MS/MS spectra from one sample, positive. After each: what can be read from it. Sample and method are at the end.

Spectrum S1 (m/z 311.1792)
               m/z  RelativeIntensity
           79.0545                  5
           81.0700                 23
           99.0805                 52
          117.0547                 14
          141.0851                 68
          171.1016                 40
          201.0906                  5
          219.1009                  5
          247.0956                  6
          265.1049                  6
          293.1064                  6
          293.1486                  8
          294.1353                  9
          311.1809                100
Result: Fragments with one fitting formula: 99.0805 C6H11O+, 81.0700 C6H9+, 79.0545 C6H7+. It comes off at 3.8 min.

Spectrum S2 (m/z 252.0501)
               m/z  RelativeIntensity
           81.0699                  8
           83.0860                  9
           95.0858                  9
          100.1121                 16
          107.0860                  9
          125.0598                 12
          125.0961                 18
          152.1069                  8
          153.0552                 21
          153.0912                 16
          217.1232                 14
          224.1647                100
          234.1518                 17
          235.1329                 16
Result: Fragments with one fitting formula: 153.0552 C8H9O3+, 125.0598 C7H9O2+. It comes off at 7.6 min.

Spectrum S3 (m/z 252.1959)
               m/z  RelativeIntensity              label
           83.0857                  3
          100.1122                  1
          110.0601                  4          C6H8NO+
          110.0965                  2
          124.1121                  2
          125.0964                  3
          152.1073                  4
          153.0914                  6 C9H13O2+ loss of C6H13N
          170.1177                100 C9H16NO2+ loss of C6H10
          178.0502                  3
          196.0606                 47
          210.0766                  3
          224.0920                 41
          252.1960                 54 C15H26NO2+ precursor
Result: Ion formula probably C15H26NO2+. (p = 0.82). It comes off at 9.0 min.

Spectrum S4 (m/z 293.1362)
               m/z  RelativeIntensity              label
           81.0701                  4            C6H9+
           93.0700                  3            C7H9+
           95.0857                  6           C7H11+
          107.0856                  4           C8H11+
          109.1013                  5           C8H13+
          119.0856                  3           C9H11+
          121.1012                  4           C9H13+
          133.1012                  3          C10H13+
          135.0805                  6          C9H11O+
          175.1119                 10         C12H15O+
          237.1123                  4 C13H17O4+ loss of CH5NaO
          257.1906                  4
          275.2010                 11
          293.1366                100 C14H22NaO5+ precursor
Result: Ion formula C14H22NaO5+; adduct and structure open. This ion alone may not settle the call. (p = 0.97). It comes off at 10.0 min.

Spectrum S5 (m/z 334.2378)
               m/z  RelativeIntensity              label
           81.0701                 54            C6H9+
           83.0857                 23           C6H11+
           95.0856                 37           C7H11+
           97.1013                 21           C7H13+
          109.1013                 28           C8H13+
          121.1013                 29           C9H13+
          123.1169                 25           C9H15+
          141.1274                 54          C9H17O+
          245.2268                 21 C18H29+ loss of C2H3NO3
          263.2372                 20 C18H31O+ loss of C2HNO2
          279.2322                 47 C18H31O2+ loss of C2HNO
          296.2589                 23
          306.2429                 50 C19H32NO2+ loss of CO
          334.2382                100 C20H32NO3+ precursor
Result: Ion formula probably C20H32NO3+. (p = 0.82). It comes off at 10.5 min.

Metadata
Source given for the study: environmental samples
Mass spectrometer: Q Exactive
Study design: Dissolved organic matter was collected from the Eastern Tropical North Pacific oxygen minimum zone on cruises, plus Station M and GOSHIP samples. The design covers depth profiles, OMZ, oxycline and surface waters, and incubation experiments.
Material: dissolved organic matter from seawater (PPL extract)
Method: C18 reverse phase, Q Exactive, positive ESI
Extract: solid phase extraction (PPL), methanol
Project: Lab ETNP 2017 and 2018
Tags: DOM, marine metabolomes
